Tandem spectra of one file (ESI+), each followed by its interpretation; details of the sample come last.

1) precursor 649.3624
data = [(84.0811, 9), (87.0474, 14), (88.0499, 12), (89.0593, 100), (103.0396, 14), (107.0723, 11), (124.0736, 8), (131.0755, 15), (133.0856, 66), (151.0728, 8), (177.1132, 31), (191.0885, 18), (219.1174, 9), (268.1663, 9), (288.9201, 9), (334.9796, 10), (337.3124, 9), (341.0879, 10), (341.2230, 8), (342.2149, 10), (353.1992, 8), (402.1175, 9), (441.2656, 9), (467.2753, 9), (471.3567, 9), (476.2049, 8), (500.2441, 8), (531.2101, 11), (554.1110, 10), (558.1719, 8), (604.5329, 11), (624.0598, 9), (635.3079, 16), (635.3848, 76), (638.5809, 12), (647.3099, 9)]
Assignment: Tentative composition C28H57O16+. Observed at 195 s.

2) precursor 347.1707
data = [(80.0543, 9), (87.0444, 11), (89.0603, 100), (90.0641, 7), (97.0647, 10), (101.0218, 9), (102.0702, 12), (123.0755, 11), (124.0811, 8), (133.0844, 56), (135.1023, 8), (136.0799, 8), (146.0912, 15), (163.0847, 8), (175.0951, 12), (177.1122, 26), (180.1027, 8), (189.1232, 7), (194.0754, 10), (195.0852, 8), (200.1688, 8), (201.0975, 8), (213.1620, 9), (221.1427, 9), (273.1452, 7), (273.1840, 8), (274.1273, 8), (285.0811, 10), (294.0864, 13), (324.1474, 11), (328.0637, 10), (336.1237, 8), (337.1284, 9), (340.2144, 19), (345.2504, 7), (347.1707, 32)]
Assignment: Tentative composition C16H27O8+. This scan alone may not settle the call. Observed at 196 s.

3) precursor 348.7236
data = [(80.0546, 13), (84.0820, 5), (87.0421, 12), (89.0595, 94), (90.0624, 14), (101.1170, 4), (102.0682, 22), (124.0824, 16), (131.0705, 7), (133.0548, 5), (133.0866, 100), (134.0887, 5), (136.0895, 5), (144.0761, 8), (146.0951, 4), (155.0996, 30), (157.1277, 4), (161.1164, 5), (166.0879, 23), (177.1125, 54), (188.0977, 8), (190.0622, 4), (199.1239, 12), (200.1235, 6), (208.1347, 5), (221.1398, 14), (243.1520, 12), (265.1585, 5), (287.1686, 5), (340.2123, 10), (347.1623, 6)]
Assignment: Small ions: 144.0761 C5H10N3O2+, 131.0705 C6H11O3+, 89.0595 C4H9O2+. Possible markers: 89.0595 (polyethylene glycol unit). Observed at 197 s.

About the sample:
Organism or sample type: Homo sapiens
Instrument: maXis
Study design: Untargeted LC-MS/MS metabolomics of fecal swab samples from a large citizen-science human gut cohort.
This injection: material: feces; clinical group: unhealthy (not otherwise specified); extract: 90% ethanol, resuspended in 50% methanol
Title: AmericanGut3K dataset
Tags: Fecal
